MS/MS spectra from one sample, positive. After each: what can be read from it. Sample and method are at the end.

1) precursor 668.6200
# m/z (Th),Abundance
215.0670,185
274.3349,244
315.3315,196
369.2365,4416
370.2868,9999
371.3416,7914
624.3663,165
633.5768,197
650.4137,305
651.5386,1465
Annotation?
Ion formula probably C41H82NO5+. This scan alone may not settle the call. Some main peaks are unassigned, so the spectrum may be mixed. It comes off at 28.4 min.

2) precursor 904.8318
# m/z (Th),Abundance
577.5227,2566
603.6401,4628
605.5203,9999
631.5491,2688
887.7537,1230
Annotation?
Ion formula probably C57H110NO6+. Some main peaks are unassigned, so the spectrum may be mixed. It comes off at 28.5 min.

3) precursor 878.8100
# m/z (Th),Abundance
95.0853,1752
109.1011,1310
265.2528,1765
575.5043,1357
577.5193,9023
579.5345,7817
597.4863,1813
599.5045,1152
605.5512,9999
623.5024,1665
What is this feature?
Ion formula probably C55H106NO6+. It comes off at 28.5 min.

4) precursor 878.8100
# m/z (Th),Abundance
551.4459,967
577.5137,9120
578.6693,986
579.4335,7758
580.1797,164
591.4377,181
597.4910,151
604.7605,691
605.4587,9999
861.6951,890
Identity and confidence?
Ion formula probably C55H106NO6+. The selected precursor is its M+2 isotope peak. It comes off at 28.5 min.

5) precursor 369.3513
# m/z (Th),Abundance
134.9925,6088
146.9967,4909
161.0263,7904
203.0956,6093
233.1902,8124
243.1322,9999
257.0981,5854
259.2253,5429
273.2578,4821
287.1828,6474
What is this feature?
Composition C27H45+; not identified further. This scan alone may not settle the call. Some main peaks are unassigned, so the spectrum may be mixed. It comes off at 28.5 min.

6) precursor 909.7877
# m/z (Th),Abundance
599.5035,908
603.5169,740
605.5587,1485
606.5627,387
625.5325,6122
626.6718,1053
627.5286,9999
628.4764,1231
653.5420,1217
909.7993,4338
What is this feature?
Composition C57H106NaO6+; not identified further. This scan alone may not settle the call. It comes off at 28.5 min.

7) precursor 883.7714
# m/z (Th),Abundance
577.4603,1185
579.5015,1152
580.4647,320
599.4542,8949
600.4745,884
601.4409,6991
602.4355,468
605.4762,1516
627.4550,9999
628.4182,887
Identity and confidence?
Composition C55H104NaO6+; not identified further. This scan alone may not settle the call. Some main peaks are unassigned, so the spectrum may be mixed. It comes off at 28.6 min.

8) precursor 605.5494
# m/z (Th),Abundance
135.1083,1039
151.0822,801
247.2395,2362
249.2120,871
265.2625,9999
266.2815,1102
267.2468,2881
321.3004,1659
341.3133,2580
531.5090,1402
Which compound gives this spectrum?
Composition C39H73O4+; not identified further. This scan alone may not settle the call. Some main peaks are unassigned, so the spectrum may be mixed. It comes off at 28.6 min.

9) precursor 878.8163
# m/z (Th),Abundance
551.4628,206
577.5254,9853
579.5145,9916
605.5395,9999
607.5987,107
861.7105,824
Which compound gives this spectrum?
Composition C55H108NO6+; not identified further. This scan alone may not settle the call. It comes off at 28.6 min.

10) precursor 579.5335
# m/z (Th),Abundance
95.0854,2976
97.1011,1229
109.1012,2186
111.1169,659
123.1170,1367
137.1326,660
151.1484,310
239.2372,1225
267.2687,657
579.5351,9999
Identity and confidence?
Ion formula probably C37H71O4+. It comes off at 28.6 min.
Fragment ions: 579.5351: precursor | 267.2687: C18H35O+ | 239.2372: C16H31O+ | 151.1484: C11H19+ | 137.1326: C10H17+ | 123.1170: C9H15+ | 111.1169: C8H15+ | 109.1012: C8H13+ | 97.1011: C7H13+ | 95.0854: C7H11+

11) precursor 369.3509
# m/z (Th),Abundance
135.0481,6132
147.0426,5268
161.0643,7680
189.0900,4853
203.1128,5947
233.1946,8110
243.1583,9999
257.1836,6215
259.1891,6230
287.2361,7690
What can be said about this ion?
Composition C27H45+; not identified further. This scan alone may not settle the call. Some main peaks are unassigned, so the spectrum may be mixed. It comes off at 28.7 min.

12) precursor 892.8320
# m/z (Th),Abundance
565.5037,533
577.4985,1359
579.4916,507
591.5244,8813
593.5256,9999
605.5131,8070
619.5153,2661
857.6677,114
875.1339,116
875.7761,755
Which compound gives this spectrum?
Composition C56H110NO6+; not identified further. Some main peaks are unassigned, so the spectrum may be mixed. It comes off at 28.7 min.

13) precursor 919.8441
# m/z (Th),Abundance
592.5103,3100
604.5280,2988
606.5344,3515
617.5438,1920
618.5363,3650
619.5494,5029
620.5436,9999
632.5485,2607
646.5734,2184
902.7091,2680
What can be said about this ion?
Ion formula probably C57H111N2O6+. This ion alone may not settle the call. It comes off at 28.7 min.

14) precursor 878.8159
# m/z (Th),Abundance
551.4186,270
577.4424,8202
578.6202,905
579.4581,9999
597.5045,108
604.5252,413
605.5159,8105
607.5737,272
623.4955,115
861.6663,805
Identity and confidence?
Ion formula probably C55H108NO6+. Some main peaks are unassigned, so the spectrum may be mixed. It comes off at 28.8 min.

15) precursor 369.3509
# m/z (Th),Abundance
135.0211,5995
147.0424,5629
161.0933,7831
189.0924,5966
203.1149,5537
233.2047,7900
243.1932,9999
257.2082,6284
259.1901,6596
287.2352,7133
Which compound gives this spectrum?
Composition C27H45+; not identified further. This scan alone may not settle the call. Some main peaks are unassigned, so the spectrum may be mixed. It comes off at 28.8 min.

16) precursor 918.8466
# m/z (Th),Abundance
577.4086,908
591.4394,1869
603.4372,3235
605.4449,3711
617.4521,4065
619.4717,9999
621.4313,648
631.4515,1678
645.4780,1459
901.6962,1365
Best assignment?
Ion formula probably C58H112NO6+. Some main peaks are unassigned, so the spectrum may be mixed. It comes off at 28.8 min.

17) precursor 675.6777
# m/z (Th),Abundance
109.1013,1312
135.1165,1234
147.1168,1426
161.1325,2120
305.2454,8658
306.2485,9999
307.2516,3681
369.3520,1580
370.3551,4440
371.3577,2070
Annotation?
Fragments with one fitting formula: 161.1325 C12H17+, 147.1168 C11H15+, 135.1165 C10H15+, 109.1013 C8H13+. Formula: undetermined. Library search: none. It comes off at 28.9 min.

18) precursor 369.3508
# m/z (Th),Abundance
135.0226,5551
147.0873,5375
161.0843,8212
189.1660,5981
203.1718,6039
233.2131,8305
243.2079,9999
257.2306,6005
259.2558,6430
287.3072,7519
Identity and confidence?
Ion formula probably C27H45+. This scan alone may not settle the call. Some main peaks are unassigned, so the spectrum may be mixed. It comes off at 28.9 min.

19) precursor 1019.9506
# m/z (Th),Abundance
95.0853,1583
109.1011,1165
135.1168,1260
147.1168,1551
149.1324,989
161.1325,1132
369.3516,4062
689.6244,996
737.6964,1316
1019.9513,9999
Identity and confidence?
Ion formula probably C72H123O2+. It comes off at 28.9 min.
Candidates for C72H122O2 [M+H]+, with the chance of each: CC(C)CCCC(C)C1CCC2C3CC=C4CC(CCCCCCCCC=CCCCCCCCC(=O)OC5CCC6(C)C(=CCC7C6CCC6(C)C(C(C)CCCC(C)C)CCC76)C5)CCC4(C)C3CCC12C: 0.40 | not listed: 0.60
Fragment ions: 1019.9513: precursor | 737.6964: C54H89+ | 689.6244: C48H81O2+ | 369.3516: C27H45+ | 161.1325: C12H17+ | 149.1324: C11H17+ | 147.1168: C11H15+ | 135.1168: C10H15+ | 109.1011: C8H13+ | 95.0853: C7H11+

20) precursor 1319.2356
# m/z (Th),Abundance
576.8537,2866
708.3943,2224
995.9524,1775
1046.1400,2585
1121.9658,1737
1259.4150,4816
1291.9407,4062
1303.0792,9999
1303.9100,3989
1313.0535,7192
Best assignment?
Composition C90H160NO4+; not identified further. This ion alone may not settle the call. Some main peaks are unassigned, so the spectrum may be mixed. It comes off at 29.0 min.

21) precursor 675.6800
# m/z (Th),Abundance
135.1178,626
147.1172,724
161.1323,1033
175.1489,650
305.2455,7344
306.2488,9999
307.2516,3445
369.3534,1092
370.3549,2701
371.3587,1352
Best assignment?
Fragments with one fitting formula: 161.1323 C12H17+, 147.1172 C11H15+. Formula: undetermined. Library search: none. It comes off at 29.0 min.

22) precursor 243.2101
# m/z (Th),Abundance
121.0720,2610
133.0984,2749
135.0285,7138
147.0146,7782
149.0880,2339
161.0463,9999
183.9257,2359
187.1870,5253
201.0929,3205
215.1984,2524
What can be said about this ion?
Composition C18H27+; not identified further. This scan alone may not settle the call. Some main peaks are unassigned, so the spectrum may be mixed. It comes off at 29.0 min.

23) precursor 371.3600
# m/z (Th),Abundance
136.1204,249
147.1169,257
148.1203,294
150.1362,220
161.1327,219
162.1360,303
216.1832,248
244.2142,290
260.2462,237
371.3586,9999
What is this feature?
Fragments with one fitting formula: 161.1327 C12H17+, 147.1169 C11H15+. Formula: undetermined. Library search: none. It comes off at 29.1 min.

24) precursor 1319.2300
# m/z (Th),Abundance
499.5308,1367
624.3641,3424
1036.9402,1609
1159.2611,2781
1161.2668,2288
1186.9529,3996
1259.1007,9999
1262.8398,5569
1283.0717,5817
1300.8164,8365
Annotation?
Composition C90H160NO4+; not identified further. This ion alone may not settle the call. Some main peaks are unassigned, so the spectrum may be mixed. It comes off at 29.1 min.

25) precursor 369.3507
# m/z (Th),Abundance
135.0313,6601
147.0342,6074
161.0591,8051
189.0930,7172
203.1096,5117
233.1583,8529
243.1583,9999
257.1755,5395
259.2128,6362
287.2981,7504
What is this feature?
Composition C27H45+; not identified further. This scan alone may not settle the call. Some main peaks are unassigned, so the spectrum may be mixed. It comes off at 29.1 min.

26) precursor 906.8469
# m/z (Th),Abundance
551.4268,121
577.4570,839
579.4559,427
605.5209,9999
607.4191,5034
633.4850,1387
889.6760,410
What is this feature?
Composition C57H112NO6+; not identified further. This scan alone may not settle the call. Some main peaks are unassigned, so the spectrum may be mixed. It comes off at 29.1 min.

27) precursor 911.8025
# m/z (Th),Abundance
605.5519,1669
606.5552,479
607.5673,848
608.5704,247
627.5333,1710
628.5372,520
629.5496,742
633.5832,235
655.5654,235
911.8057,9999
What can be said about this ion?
C57H108NaO6+; most likely C57H108O6 as [M+Na]+. No structure assigned. It comes off at 29.1 min.
Fragment ions: 911.8057: precursor | 655.5654: C41H76NaO4+ | 633.5832: C41H77O4+ | 627.5333: C39H72NaO4+ | 607.5673: C39H75O4+ | 605.5519: C39H73O4+

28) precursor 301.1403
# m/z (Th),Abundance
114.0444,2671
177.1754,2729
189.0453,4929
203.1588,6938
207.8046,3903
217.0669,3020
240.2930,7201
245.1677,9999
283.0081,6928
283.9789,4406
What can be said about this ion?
Ion formula probably C16H22NaO4+. This scan alone may not settle the call. Some main peaks are unassigned, so the spectrum may be mixed. It comes off at 29.2 min.

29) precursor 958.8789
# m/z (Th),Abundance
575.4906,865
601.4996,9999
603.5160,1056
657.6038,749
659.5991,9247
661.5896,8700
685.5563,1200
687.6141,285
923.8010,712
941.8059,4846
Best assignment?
Composition C61H116NO6+; not identified further. Some main peaks are unassigned, so the spectrum may be mixed. It comes off at 29.2 min.

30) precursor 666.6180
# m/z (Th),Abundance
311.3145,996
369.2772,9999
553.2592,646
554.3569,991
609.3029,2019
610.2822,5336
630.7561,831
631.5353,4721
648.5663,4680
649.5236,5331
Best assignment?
Ion formula probably C45H80NO2+. This scan alone may not settle the call. Some main peaks are unassigned, so the spectrum may be mixed. It comes off at 29.3 min.

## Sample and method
MS platform: LTQ Velos ETD
Study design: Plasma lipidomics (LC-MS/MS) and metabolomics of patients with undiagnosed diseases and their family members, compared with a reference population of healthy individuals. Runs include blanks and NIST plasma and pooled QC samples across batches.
Run type: pooled QC
Method: LC-MS/MS lipidomics, positive mode
Title: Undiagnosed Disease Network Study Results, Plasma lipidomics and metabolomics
